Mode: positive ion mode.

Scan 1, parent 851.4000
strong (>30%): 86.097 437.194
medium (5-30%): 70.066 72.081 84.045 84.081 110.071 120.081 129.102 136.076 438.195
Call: By mass alone: 110.071 C5H8N3+, 86.097 C5H12N+, 84.081 C5H10N+, 84.045 C4H6NO+, 72.081 C4H10N+, 70.066 C4H8N+. Possible markers: 86.097 (leucine or isoleucine immonium), 70.066 (proline immonium). No confident formula. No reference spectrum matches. Eluted at 5.5 min.

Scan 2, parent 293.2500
strong (>30%): 67.055 [C5H7+] 81.070 [C6H9+] 95.086 [C7H11+] 109.101 [C8H13+]
medium (5-30%): 69.070 [C5H9+] 83.086 [C6H11+] 93.070 [C7H9+] 95.049 [C6H7O+] 107.086 [C8H11+] 121.101 [C9H13+] 123.080 [C8H11O+] 123.117 [C9H15+] 135.117 [C10H15+] 137.133 [C10H17+] 147.117 [C11H15+] 149.096 [C10H13O+] 151.112 [C10H15O+] 159.117 [C12H15+] 261.221 [C18H29O+] 293.249 [C19H33O2+ precursor]
weak (<5%): 173.132 177.128 [C12H17O+]
Call: Ion C19H33O2+, likely [M+H]+ of C19H32O2; structure open. (p = 0.70). Eluted at 5.5 min.

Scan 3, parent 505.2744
strong (>30%): 76.022 [C2H6NS+] 116.017 [C4H6NOS+] 144.012 [C5H6NO2S+] 162.022 [C5H8NO3S+] 179.049
medium (5-30%): 67.055 [C5H7+] 79.055 [C6H7+] 81.070 [C6H9+] 91.055 [C7H7+] 93.070 [C7H9+] 95.086 [C7H11+] 105.070 [C8H9+] 109.102 [C8H13+] 117.070 [C9H9+] 119.086 [C9H11+] 129.070 [C10H9+] 131.086 [C10H11+] 133.101 [C10H13+] 143.086 [C11H11+] 145.101 [C11H13+] 159.117 [C12H15+] 171.117 [C13H15+]
Call: Best ion formula, uncertain: C27H41N2O5S+. (p = 0.64). Eluted at 5.5 min.

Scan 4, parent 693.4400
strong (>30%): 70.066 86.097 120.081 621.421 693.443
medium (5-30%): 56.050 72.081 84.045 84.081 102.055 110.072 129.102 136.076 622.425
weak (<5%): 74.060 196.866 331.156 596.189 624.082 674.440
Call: By mass alone: 136.076 C8H10NO+, 110.072 C5H8N3+, 102.055 C4H8NO2+, 86.097 C5H12N+, 84.081 C5H10N+, 84.045 C4H6NO+, 74.060 C3H8NO+, 72.081 C4H10N+, 70.066 C4H8N+, 56.050 C3H6N+. Possible markers: 136.076 (tyrosine immonium), 110.072 (histidine immonium), 86.097 (leucine or isoleucine immonium). No confident formula. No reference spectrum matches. Eluted at 5.5 min.

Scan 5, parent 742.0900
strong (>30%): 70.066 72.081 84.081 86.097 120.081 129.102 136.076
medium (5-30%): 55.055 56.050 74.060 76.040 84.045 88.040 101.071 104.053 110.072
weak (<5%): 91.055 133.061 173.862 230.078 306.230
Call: By mass alone: 136.076 C8H10NO+, 110.072 C5H8N3+, 101.071 C4H9N2O+, 88.040 C3H6NO2+, 86.097 C5H12N+, 84.081 C5H10N+, 84.045 C4H6NO+, 76.040 C2H6NO2+, 74.060 C3H8NO+, 72.081 C4H10N+, 70.066 C4H8N+, 56.050 C3H6N+, 55.055 C4H7+. Possible markers: 136.076 (tyrosine immonium), 110.072 (histidine immonium), 86.097 (leucine or isoleucine immonium). No confident formula. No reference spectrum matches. Eluted at 5.5 min.

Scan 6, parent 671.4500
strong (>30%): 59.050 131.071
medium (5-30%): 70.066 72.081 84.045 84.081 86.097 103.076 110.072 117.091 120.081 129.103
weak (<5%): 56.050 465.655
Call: By mass alone: 131.071 C6H11O3+, 103.076 C5H11O2+, 86.097 C5H12N+, 84.081 C5H10N+, 84.045 C4H6NO+, 72.081 C4H10N+, 70.066 C4H8N+, 59.050 C3H7O+. Possible markers: 86.097 (leucine or isoleucine immonium), 70.066 (proline immonium). Candidate ion formulas, none certain: C35H63N2O10+ (84% of fragment height). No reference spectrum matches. Eluted at 5.6 min.

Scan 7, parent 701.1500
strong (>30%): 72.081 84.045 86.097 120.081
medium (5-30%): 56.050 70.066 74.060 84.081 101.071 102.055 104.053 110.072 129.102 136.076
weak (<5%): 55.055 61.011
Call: By mass alone: 102.055 C4H8NO2+, 101.071 C4H9N2O+, 86.097 C5H12N+, 84.081 C5H10N+, 84.045 C4H6NO+, 74.060 C3H8NO+, 72.081 C4H10N+, 70.066 C4H8N+, 56.050 C3H6N+. Possible markers: 86.097 (leucine or isoleucine immonium), 84.081 (lysine or pipecolate immonium), 84.045 (glutamate or glutamine fragment). No confident formula. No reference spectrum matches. Eluted at 5.6 min.

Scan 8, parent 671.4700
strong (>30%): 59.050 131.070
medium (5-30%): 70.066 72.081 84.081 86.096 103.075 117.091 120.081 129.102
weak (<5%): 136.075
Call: By mass alone: 131.070 C6H11O3+, 117.091 C6H13O2+, 86.096 C5H12N+, 84.081 C5H10N+, 72.081 C4H10N+, 70.066 C4H8N+, 59.050 C3H7O+. Possible markers: 86.096 (leucine or isoleucine immonium). No confident formula. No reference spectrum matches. Eluted at 5.6 min.

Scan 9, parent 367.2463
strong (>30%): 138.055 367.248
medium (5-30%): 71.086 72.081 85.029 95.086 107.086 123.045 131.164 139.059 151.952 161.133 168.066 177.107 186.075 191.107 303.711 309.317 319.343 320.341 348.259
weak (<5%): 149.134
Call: Best ion formula, uncertain: C21H35O5+. This scan alone may not settle the call. Eluted at 5.6 min.

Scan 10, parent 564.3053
strong (>30%): 86.097 [C5H12N+] 146.982 [C2H5NaO4P+] 505.232 [C25H39NaO7P+]
medium (5-30%): 79.054 [C6H7+] 91.055 [C7H7+] 104.107 [C5H14NO+] 105.070 [C8H9+] 381.240 506.240 564.309 [C28H48NNaO7P+ precursor]
weak (<5%): 55.055 [C4H7+] 93.070 [C7H9+] 119.086 [C9H11+]
Call: Likely the lipid LPC 20:5 (C28H48NO7P, [M+Na]+). (p = 0.80). Eluted at 5.6 min.

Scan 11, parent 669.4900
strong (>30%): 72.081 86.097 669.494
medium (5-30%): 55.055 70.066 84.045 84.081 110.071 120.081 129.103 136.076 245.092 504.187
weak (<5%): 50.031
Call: By mass alone: 136.076 C8H10NO+, 110.071 C5H8N3+, 86.097 C5H12N+, 84.081 C5H10N+, 84.045 C4H6NO+, 72.081 C4H10N+, 70.066 C4H8N+, 55.055 C4H7+. Possible markers: 136.076 (tyrosine immonium), 110.071 (histidine immonium), 86.097 (leucine or isoleucine immonium). No confident formula. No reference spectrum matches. Eluted at 5.7 min.

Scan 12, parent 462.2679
strong (>30%): 126.022 [C2H8NO3S+] 209.132 227.144 [C16H19O+] 319.244 [C24H31+] 337.253 [C24H33O+] 462.265 [C26H40NO4S+ precursor]
medium (5-30%): 93.070 [C7H9+] 95.086 [C7H11+] 105.070 [C8H9+] 109.102 [C8H13+] 119.086 [C9H11+] 131.086 [C10H11+] 145.101 [C11H13+] 157.101 [C12H13+] 159.117 [C12H15+] 185.133 [C14H17+] 199.149 [C15H19+] 208.064 [C7H14NO4S+] 213.164 [C16H21+] 227.181 [C17H23+] 241.196 [C18H25+] 295.243 [C22H31+]
Call: Best ion formula, uncertain: C26H40NO4S+. (p = 0.64). Eluted at 5.7 min.

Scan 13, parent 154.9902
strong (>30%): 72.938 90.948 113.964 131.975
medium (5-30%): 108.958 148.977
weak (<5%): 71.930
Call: Reads as inorganic or metal-containing ion. (p = 0.80). Eluted at 5.7 min.

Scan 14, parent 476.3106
strong (>30%): 104.107 [C5H14NO+] 417.239 [C19H39NaO6P+]
medium (5-30%): 86.097 [C5H12N+] 146.982 [C2H5NaO4P+] 476.311 [C22H48NNaO6P+ precursor]
Call: Likely the lipid LPC O-14:0 (C22H48NO6P, [M+Na]+). (p = 0.83). Eluted at 5.7 min.

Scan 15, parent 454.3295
strong (>30%): 104.107 [C5H14NO+]
medium (5-30%): 86.097 [C5H12N+] 125.000 [C2H6O4P+] 184.074 [C5H15NO4P+] 454.330 [C22H49NO6P+ precursor]
Call: Likely the lipid LPC O-14:0 (C22H48NO6P, [M+H]+). (p = 0.81). Eluted at 5.7 min.

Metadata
Organism: Mus musculus
Acquired on: Q Exactive
Extract: methanol-water (1:1)
Material: colon
Method: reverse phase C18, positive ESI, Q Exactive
Study: ABX 3D Mouse Plates 1-16
